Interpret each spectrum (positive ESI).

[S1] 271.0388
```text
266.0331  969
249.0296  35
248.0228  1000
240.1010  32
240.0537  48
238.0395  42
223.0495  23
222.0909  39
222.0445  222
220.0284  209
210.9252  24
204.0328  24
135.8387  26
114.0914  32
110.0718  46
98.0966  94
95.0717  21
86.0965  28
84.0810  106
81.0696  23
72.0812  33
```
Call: Likely metal adduct ion. Eluted at 2.4 min.

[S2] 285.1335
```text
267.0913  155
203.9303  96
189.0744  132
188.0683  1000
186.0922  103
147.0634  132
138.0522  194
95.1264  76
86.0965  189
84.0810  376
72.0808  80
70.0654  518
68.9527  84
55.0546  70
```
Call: Fragments with one fitting formula: 86.0965 C5H12N+, 84.0810 C5H10N+, 70.0654 C4H8N+. Often a marker: 86.0965 (leucine or isoleucine immonium), 84.0810 (lysine or pipecolate immonium), 70.0654 (proline immonium); isomers are possible. Eluted at 2.3 min.

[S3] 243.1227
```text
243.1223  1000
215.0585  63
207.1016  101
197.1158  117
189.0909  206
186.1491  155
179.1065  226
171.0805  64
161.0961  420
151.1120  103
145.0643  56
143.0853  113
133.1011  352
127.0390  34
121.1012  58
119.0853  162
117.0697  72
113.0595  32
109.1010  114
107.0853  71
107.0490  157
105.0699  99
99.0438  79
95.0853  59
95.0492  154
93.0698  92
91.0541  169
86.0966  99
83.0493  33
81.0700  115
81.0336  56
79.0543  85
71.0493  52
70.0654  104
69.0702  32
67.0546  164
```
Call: Mass differences fit 2 H2O to 207.1016, 3 H2O to 189.0909, CH2O2 + H2O to 179.1065, C6H10O5 to 81.0700. Fragments with one fitting formula: 133.1011 C10H13+, 91.0541 C7H7+, 67.0546 C5H7+. Often a marker: 91.0541 (benzyl or tropylium); isomers are possible. Eluted at 2.4 min.

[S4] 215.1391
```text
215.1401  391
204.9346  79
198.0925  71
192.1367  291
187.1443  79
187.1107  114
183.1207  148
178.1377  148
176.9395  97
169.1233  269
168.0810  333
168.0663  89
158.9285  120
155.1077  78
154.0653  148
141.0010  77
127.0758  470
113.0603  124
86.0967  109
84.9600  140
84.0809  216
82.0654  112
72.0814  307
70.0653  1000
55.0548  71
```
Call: Mass differences fit C5H7NO3 to 86.0967. Ion formula probably C10H19N2O3+. Eluted at 2.2 min.

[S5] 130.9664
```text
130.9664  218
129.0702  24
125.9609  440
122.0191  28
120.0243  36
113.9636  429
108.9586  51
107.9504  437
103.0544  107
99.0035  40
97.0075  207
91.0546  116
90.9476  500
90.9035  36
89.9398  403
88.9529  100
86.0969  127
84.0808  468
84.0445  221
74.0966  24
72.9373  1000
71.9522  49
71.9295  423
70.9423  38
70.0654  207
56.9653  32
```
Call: Likely inorganic or metal-containing ion. Eluted at 2.3 min.

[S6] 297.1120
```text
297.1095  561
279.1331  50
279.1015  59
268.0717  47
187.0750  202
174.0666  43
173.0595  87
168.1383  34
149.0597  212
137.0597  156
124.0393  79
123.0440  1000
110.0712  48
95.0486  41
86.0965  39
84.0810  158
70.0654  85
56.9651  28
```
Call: Fragments with one fitting formula: 123.0440 C7H7O2+, 84.0810 C5H10N+, 70.0654 C4H8N+. Often a marker: 84.0810 (lysine or pipecolate immonium); isomers are possible. Eluted at 2.4 min.

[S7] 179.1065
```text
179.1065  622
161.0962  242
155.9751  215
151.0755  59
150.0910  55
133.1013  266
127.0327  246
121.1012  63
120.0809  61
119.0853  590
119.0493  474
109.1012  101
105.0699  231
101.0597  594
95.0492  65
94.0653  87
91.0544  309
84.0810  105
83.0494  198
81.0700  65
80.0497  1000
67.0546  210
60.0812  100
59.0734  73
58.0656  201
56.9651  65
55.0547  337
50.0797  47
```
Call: Mass differences fit H2O to 161.0962, CH2O2 to 133.1013, C2H4O2 to 119.0853, C6H6 to 101.0597. Fragments with one fitting formula: 119.0853 C9H11+, 101.0597 C5H9O2+, 55.0547 C4H7+. Eluted at 2.4 min.

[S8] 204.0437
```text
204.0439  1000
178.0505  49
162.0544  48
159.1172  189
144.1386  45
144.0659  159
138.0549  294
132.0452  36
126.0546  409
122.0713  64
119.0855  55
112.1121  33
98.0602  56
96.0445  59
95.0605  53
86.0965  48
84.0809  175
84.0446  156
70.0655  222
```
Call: Likely formula C6H9N3O3S ([M+H]+, ion C6H10N3O3S+). This scan alone may not settle the call. Eluted at 2.4 min.
Candidates for C6H9N3O3S [M+H]+, with the chance of each: (4-amino-2-methylpyrimidin-5-yl)methanesulfonic acid, Cc1ncc(CS(=O)(=O)O)c(N)n1: 0.05; (4,6-dimethylpyrimidin-2-yl)sulfamic acid, Cc1cc(C)nc(NS(=O)(=O)O)n1: 0.05; other: 0.90

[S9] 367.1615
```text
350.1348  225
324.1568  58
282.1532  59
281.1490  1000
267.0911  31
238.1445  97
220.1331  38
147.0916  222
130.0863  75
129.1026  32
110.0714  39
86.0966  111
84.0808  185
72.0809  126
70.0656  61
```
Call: Mass differences fit NH3 to 350.1348. Ion formula probably C16H23N4O6+. This scan alone may not settle the call. Eluted at 2.3 min.

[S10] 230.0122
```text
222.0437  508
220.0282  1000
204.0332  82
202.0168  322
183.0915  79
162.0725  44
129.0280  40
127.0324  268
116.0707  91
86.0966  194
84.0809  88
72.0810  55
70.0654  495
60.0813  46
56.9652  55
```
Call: Mass differences fit CO to 202.0168. Eluted at 2.4 min.

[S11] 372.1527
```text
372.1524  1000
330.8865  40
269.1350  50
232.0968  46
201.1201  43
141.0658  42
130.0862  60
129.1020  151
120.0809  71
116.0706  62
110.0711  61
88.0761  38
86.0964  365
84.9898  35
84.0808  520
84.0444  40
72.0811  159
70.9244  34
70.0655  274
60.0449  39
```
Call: Ion formula probably C17H23N3NaO5+. Another ion of the same compound would help confirm this. Eluted at 2.4 min.

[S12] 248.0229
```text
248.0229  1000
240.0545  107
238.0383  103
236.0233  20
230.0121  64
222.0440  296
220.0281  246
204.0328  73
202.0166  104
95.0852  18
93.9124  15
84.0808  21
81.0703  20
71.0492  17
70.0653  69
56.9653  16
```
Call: Reads as calcium adduct ion (CaC10H10NO4+). Eluted at 2.4 min.

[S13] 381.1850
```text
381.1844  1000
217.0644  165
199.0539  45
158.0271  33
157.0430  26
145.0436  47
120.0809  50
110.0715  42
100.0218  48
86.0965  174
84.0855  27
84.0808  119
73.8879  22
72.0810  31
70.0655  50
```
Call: Fragments with one fitting formula: 120.0809 C8H10N+, 86.0965 C5H12N+, 84.0808 C5H10N+. Often a marker: 120.0809 (phenylalanine immonium), 86.0965 (leucine or isoleucine immonium), 84.0808 (lysine or pipecolate immonium); isomers are possible. Tentative formulas, best first: C19H29N2O4S+ (84% of fragment height). Eluted at 2.3 min.

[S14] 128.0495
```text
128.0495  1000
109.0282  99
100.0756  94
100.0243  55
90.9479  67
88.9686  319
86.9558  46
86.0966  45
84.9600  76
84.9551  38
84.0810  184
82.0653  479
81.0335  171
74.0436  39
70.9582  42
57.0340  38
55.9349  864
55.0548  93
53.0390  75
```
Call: Ion formula C9H6N+; adduct and structure open. Another ion of the same compound would help confirm this. Eluted at 2.3 min.

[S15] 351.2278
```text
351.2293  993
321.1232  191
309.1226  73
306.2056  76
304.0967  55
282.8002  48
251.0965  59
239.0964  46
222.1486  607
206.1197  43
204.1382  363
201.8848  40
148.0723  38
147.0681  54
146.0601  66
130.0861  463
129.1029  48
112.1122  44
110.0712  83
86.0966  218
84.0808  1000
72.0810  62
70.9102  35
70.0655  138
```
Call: Fragments with one fitting formula: 130.0861 C6H12NO2+, 86.0966 C5H12N+, 84.0808 C5H10N+. Often a marker: 86.0966 (leucine or isoleucine immonium), 84.0808 (lysine or pipecolate immonium); isomers are possible. Tentative formulas, best first: C19H31N2O4+ (72% of fragment height). Top candidate: [M+H]+ of C19H30N2O4. Eluted at 2.3 min.

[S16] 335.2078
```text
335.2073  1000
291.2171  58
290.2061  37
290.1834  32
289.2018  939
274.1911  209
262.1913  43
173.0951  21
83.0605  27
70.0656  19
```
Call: Mass differences fit CH2O2 to 289.2018. Tentative formulas, best first: C17H27N4O3+ (86% of fragment height). Top candidate: [M+H]+ of C17H26N4O3. Eluted at 2.3 min.

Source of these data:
Source: Mus musculus
MS platform: Q Exactive
Preparation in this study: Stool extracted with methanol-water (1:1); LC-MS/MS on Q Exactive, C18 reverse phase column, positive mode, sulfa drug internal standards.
Sample metadata: time: necropsy; sleep: sleep deprivation; material: stool; strain: C57BL/6N; treatment: MV; extract: methanol-water (1:1); latitude and longitude as deposited: 42.06 N, 87.67 W; method: C18 reverse phase, positive mode, Q Exactive
Data set: ONR Primary - Stool
